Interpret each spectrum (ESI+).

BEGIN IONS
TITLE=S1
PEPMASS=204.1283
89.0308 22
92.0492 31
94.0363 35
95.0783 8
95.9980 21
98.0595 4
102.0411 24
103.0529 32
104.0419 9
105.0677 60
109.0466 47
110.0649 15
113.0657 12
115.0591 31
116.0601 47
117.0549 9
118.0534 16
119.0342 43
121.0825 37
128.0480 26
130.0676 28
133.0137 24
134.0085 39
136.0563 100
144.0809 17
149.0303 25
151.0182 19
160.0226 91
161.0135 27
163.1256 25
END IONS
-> No annotation. Retention 12.0 min.

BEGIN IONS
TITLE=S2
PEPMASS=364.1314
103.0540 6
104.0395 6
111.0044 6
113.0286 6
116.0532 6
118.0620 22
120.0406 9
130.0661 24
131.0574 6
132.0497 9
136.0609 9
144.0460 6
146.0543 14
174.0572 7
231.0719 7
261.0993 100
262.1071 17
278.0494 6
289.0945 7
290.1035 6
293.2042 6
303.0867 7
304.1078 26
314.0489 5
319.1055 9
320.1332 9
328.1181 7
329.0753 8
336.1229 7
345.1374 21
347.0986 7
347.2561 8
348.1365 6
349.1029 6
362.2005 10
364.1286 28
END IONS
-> Mass differences fit C2H4O2 to 304.1078. Low-mass fragments fit 103.0540 C8H7+. Retention 12.5 min.

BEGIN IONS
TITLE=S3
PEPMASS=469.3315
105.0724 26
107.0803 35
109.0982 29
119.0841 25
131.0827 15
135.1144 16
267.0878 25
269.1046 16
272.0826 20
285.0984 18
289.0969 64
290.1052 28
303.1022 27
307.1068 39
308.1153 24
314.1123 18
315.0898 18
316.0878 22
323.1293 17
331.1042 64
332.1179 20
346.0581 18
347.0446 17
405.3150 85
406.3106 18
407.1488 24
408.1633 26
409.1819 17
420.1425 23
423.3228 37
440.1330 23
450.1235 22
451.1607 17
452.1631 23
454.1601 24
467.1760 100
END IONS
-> Best ion formula, uncertain: C30H45O4+. Some main peaks are unassigned, so the spectrum may be mixed. Retention 12.0 min.

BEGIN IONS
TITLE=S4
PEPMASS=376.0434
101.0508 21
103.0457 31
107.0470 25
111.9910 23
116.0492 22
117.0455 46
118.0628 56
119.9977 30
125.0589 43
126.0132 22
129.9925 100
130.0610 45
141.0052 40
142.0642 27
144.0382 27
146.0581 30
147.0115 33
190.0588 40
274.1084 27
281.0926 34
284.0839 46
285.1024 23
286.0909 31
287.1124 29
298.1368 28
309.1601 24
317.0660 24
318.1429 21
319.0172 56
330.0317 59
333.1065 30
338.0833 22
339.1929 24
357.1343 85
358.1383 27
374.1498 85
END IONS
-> Low-mass fragments fit 142.0642 C10H8N+, 116.0492 C8H6N+. Retention 12.3 min.

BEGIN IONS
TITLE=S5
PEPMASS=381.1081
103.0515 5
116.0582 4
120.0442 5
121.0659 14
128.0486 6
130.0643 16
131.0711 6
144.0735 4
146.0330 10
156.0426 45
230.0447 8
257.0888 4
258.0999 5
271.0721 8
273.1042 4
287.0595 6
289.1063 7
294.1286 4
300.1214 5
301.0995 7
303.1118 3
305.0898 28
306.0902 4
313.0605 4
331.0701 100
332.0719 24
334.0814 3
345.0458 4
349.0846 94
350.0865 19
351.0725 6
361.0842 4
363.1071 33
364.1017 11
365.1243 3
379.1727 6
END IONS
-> Low-mass fragments fit 130.0643 C9H8N+, 128.0486 C9H6N+. Retention 12.2 min.

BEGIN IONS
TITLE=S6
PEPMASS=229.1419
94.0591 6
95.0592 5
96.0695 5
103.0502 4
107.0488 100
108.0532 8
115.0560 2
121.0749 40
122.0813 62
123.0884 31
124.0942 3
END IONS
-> Low-mass fragments fit 121.0749 C7H9N2+. Retention 12.0 min.

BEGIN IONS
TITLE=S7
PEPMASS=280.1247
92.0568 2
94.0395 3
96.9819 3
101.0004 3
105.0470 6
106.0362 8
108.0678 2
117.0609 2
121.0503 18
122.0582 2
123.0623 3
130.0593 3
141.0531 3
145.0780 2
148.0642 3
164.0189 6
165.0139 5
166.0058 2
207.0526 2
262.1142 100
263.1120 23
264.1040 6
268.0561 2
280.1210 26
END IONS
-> No confident match or formula. Retention 12.4 min.

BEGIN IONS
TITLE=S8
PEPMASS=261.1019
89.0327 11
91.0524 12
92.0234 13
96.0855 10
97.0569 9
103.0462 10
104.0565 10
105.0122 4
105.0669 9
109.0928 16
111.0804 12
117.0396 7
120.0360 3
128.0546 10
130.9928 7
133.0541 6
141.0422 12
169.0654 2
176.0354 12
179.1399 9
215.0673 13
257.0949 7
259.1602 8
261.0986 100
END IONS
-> Low-mass fragments fit 111.0804 C7H11O+. Retention 12.2 min.

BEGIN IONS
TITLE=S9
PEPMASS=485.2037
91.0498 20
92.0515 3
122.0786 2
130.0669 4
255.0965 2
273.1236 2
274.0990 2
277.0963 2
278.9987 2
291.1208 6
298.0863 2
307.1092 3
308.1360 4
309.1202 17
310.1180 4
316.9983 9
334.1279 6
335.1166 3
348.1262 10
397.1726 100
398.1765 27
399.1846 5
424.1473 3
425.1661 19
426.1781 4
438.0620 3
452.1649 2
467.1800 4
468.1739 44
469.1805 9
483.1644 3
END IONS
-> Best ion formula, uncertain: C24H29N4O7+. Confidence 0.51. Retention 12.4 min.
Peaks: 91.0498 = C2H7N2O2+; 309.1202 = C18H17N2O3+; 334.1279 = C17H20NO6+; 425.1661 = C23H25N2O6+ loss of CH4N2O; 468.1739 = C24H26N3O7+ loss of NH3

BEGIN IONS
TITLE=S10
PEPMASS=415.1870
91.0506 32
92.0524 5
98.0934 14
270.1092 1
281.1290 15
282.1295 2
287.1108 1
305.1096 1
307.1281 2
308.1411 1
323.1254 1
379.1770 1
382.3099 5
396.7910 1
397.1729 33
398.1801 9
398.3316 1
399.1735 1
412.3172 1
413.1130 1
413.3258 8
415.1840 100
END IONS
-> Best ion formula, uncertain: C22H27N2O6+. Confidence 0.77. Retention 12.2 min.
Peaks: 91.0506 = C2H7N2O2+; 281.1290 = C17H17N2O2+; 307.1281 = C15H19N2O5+; 323.1254 = C20H19O4+ loss of C2H8N2O2; 397.1729 = C22H25N2O5+ loss of H2O; 398.1801 = C22H26N2O5+•; 415.1840 = C22H27N2O6+ (precursor)

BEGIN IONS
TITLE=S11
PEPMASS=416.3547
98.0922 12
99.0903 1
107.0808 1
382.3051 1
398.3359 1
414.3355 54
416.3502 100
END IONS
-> Composition C27H46NO2+; not identified further. Retention 12.1 min.

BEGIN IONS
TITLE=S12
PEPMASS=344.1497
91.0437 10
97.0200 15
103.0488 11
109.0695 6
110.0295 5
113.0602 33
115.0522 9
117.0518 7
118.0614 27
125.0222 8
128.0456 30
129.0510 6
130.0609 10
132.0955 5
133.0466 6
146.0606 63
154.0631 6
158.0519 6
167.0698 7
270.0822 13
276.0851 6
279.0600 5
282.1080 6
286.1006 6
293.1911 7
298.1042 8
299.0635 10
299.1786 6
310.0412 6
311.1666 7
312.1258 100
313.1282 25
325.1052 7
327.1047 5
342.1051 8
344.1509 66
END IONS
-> Low-mass fragments fit 113.0602 C6H9O2+, 103.0488 C3H7N2O2+. Retention 12.3 min.

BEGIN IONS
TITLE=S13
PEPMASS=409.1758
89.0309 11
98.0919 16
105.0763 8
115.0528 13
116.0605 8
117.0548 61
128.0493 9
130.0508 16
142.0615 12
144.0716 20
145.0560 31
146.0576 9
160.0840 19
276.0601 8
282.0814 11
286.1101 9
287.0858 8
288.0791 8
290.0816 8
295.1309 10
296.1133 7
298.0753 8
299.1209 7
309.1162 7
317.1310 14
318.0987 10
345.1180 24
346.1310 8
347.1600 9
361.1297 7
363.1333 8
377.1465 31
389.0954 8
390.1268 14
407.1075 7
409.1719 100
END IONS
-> Mass differences fit CH4O to 377.1465. Low-mass fragments fit 128.0493 C9H6N+, 117.0548 C5H9O3+. Retention 12.4 min.

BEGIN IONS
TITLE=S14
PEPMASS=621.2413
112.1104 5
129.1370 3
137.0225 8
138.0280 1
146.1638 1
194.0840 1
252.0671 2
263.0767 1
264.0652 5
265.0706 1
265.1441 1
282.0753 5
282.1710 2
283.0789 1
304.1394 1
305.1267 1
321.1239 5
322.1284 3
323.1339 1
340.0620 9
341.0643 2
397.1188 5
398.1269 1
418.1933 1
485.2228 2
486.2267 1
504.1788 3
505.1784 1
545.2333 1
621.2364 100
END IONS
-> Low-mass fragments fit 146.1638 C7H20N3+, 129.1370 C7H17N2+. Retention 12.0 min.

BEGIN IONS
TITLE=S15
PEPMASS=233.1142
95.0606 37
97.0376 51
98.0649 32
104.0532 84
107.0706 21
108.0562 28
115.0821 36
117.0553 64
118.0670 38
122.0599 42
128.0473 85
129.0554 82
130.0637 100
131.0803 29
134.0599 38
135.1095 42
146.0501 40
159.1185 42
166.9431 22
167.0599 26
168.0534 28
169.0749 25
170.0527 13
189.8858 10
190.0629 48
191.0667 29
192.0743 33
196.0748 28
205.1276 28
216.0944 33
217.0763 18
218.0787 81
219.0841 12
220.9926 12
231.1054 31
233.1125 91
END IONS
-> Mass differences fit C3H6 to 191.0667. Low-mass fragments fit 107.0706 C4H11O3+, 95.0606 C5H7N2+. Retention 12.1 min.

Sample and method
Organism or sample type: Paracoccus homiensis
Instrument: micrOTOF-Q II
Study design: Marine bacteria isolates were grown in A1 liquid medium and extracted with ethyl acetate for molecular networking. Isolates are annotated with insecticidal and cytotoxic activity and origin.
Insecticidal activity class: C
Material: bacterial culture extract
Method: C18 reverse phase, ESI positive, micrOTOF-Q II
Medium: A1 liquid medium
Extract: ethyl acetate
Data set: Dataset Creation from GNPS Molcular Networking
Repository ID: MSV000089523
